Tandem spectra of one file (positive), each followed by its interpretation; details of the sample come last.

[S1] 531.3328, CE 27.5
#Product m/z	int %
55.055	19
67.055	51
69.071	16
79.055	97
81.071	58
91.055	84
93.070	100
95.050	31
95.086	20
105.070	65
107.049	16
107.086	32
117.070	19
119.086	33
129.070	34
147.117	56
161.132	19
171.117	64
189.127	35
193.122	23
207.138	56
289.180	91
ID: Tentative composition C31H47O7+.
Annotated peaks: 55.055 = C4H7+ | 67.055 = C5H7+ | 69.071 = C5H9+ | 79.055 = C6H7+ | 81.071 = C6H9+ | 91.055 = C7H7+ | 93.070 = C7H9+ | 95.050 = C6H7O+ | 95.086 = C7H11+ | 105.070 = C8H9+ | 107.049 = C7H7O+ | 107.086 = C8H11+ | 117.070 = C9H9+ | 119.086 = C9H11+ | 129.070 = C10H9+ | 147.117 = C11H15+ | 161.132 = C12H17+ | 171.117 = C13H15+ | 189.127 = C13H17O+ | 193.122 = C12H17O2+ | 207.138 = C13H19O2+ | 289.180 = C18H25O3+

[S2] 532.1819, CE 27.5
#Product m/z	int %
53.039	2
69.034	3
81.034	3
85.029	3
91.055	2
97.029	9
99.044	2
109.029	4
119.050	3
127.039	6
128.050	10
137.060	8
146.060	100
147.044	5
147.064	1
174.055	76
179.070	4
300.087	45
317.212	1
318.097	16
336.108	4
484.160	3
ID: Likely formula C26H29NO11 ([M+H]+, ion C26H30NO11+).
Annotated peaks: 97.029 = C5H5O2+ | 127.039 = C6H7O3+ | 128.050 = C9H6N+ | 137.060 = C8H9O2+ | 146.060 = C9H8NO+ | 147.044 = C9H7O2+ | 174.055 = C10H8NO2+ | 300.087 = C16H14NO5+ | 318.097 = C16H16NO6+

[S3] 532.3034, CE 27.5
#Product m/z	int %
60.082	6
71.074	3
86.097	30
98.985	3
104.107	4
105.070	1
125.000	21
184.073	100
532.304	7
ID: Tentatively the lipid PC 18:3 (C26H46NO8P, [M+H]+).
Annotated peaks: 60.082 = C3H10N+ | 86.097 = C5H12N+ | 125.000 = C2H6O4P+ | 184.073 = C5H15NO4P+ | 532.304 = C26H47NO8P+ (precursor)

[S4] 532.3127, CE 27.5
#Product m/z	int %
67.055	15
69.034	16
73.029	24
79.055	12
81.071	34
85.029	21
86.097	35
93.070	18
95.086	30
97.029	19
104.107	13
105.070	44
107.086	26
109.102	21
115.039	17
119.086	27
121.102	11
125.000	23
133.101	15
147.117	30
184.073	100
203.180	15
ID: By mass alone: 147.117 C11H15+, 133.101 C10H13+, 121.102 C9H13+, 119.086 C9H11+, 115.039 C5H7O3+, 109.102 C8H13+, 107.086 C8H11+, 105.070 C8H9+, 104.107 C5H14NO+, 97.029 C5H5O2+, 95.086 C7H11+, 93.070 C7H9+, 86.097 C5H12N+, 85.029 C4H5O2+, 81.071 C6H9+, 79.055 C6H7+.

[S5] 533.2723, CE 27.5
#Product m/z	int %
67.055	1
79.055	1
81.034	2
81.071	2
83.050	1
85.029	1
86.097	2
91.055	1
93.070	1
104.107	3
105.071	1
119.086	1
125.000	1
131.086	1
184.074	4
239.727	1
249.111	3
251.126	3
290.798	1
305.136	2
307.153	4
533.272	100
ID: By mass alone: 131.086 C10H11+, 119.086 C9H11+, 104.107 C5H14NO+, 93.070 C7H9+, 91.055 C7H7+, 86.097 C5H12N+, 85.029 C4H5O2+, 83.050 C5H7O+, 81.071 C6H9+, 81.034 C5H5O+, 79.055 C6H7+. Often a marker: 104.107 (choline), 91.055 (benzyl or tropylium); isomers are possible.

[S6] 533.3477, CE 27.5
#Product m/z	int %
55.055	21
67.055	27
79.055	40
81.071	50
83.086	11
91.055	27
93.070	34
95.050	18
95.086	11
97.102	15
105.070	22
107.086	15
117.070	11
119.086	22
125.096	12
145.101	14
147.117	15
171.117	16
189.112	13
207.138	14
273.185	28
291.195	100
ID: Tentative composition C31H49O7+.
Annotated peaks: 55.055 = C4H7+ | 67.055 = C5H7+ | 79.055 = C6H7+ | 81.071 = C6H9+ | 83.086 = C6H11+ | 91.055 = C7H7+ | 93.070 = C7H9+ | 95.050 = C6H7O+ | 95.086 = C7H11+ | 97.102 = C7H13+ | 105.070 = C8H9+ | 107.086 = C8H11+ | 117.070 = C9H9+ | 119.086 = C9H11+ | 125.096 = C8H13O+ | 145.101 = C11H13+ | 147.117 = C11H15+ | 171.117 = C13H15+ | 189.112 = C9H17O4+ | 207.138 = C13H19O2+ | 273.185 = C18H25O2+ | 291.195 = C18H27O3+

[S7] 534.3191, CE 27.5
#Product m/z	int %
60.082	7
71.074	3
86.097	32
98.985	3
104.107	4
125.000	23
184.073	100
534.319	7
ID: Likely the lipid PC 18:2 (C26H48NO8P, [M+H]+).
Annotated peaks: 60.082 = C3H10N+ | 86.097 = C5H12N+ | 104.107 = C5H14NO+ | 125.000 = C2H6O4P+ | 184.073 = C5H15NO4P+ | 534.319 = C26H49NO8P+ (precursor)

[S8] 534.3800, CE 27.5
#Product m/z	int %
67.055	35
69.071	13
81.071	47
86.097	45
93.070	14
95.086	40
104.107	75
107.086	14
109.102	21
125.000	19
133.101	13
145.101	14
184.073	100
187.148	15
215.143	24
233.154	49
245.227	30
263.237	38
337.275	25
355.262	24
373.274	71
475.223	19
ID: By mass alone: 145.101 C11H13+, 133.101 C10H13+, 109.102 C8H13+, 107.086 C8H11+, 104.107 C5H14NO+, 95.086 C7H11+, 93.070 C7H9+. Often a marker: 104.107 (choline); isomers are possible. Ranked ion formulas (unconfirmed): C31H52NO6+ 0.48.
